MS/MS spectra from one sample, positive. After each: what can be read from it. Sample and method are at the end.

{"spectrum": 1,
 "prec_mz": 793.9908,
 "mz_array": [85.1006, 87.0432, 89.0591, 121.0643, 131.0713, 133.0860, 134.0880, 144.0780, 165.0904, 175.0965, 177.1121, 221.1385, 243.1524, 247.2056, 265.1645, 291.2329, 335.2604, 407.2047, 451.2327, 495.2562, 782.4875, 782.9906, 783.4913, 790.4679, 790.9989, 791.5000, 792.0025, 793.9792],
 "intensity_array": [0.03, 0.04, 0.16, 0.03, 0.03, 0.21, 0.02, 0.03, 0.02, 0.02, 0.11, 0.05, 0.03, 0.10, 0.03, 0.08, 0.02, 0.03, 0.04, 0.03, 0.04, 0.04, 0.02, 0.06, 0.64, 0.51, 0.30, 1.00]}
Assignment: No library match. Formula: undetermined. Fragments with one fitting formula: 133.0860 C6H13O3+, 89.0591 C4H9O2+, 87.0432 C4H7O2+. Often a marker: 133.0860 (polyethylene glycol unit), 89.0591 (polyethylene glycol unit); isomers are possible. RT 367 s.

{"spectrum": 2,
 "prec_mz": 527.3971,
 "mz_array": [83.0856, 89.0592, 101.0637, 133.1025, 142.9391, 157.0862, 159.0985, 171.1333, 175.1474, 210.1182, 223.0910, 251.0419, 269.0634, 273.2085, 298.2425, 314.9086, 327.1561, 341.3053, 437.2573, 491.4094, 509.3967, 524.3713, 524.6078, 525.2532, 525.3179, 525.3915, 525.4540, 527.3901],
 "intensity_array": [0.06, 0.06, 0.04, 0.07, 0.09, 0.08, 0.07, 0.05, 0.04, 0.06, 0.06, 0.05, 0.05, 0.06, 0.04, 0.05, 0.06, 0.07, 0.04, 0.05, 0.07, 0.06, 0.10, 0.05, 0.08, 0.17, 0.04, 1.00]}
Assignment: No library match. Formula: undetermined. Fragments with one fitting formula: 157.0862 C8H13O3+, 89.0592 C4H9O2+, 83.0856 C6H11+. Often a marker: 89.0592 (polyethylene glycol unit); isomers are possible. RT 488 s.

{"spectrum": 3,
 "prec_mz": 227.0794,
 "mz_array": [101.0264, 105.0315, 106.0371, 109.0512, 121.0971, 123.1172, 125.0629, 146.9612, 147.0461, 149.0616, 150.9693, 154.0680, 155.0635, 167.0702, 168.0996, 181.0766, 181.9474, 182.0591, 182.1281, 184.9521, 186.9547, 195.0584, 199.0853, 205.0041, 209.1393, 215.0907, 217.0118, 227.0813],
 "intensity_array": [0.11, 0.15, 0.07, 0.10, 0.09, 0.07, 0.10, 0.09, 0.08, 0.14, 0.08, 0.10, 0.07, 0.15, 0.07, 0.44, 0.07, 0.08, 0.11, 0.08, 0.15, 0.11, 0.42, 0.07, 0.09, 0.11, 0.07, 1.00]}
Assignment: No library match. Formula: undetermined. Neutral losses: CO to 199.0853. Fragments with one fitting formula: 121.0971 C4H13N2O2+. RT 138 s.

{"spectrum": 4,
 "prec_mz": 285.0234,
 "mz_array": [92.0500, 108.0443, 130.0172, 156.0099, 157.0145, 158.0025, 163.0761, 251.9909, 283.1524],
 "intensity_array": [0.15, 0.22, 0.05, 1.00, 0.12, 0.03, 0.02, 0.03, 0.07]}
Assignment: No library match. Tentative formulas, best first: C12H8ClF2N2O2+, score 0.53. The first would be C12H7ClF2N2O2 as [M+H]+. RT 156 s.

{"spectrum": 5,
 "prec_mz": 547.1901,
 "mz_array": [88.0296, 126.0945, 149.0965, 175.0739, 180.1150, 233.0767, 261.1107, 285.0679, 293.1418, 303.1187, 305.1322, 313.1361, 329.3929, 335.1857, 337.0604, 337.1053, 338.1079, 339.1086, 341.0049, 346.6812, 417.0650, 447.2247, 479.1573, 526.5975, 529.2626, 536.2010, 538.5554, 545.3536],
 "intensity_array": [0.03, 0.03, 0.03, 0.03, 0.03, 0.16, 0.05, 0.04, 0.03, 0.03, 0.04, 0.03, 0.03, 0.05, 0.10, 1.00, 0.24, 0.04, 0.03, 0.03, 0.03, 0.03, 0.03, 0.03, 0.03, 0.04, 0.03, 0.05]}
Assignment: Ion formula probably C30H31N2O6S+. Confidence 0.57. RT 254 s.
Candidates for C30H30N2O6S [M+H]+, with the chance of each: CCOC(Cc1ccc(OCc2ccc(Sc3ccc(-c4cc(C(=O)NC)no4)cc3)cc2C)cc1)C(=O)O 15% | something else 85%
Annotated peaks: m/z 233.0767 C8H13N2O6+ | m/z 261.1107 C15H17O4+

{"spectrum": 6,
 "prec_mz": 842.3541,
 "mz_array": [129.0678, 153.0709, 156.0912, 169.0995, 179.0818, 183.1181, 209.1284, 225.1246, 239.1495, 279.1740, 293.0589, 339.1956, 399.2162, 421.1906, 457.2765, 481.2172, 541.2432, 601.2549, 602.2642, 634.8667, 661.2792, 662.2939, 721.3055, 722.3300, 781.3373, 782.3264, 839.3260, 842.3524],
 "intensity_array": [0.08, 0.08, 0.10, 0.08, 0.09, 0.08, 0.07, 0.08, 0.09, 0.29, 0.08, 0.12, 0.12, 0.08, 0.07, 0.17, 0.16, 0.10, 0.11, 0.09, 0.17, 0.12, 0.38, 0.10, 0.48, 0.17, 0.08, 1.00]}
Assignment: Ion formula probably C38H58NaO19+. The selected precursor is its M+1 isotope peak. Confidence 0.63. RT 302 s.

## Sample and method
Species: Homo sapiens
Acquired on: maXis
Preparation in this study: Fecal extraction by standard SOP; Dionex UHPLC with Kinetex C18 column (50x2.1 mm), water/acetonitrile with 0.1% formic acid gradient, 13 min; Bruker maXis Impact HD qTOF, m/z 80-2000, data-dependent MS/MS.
Run details: material: feces
Project: Danone fermentation study
MassIVE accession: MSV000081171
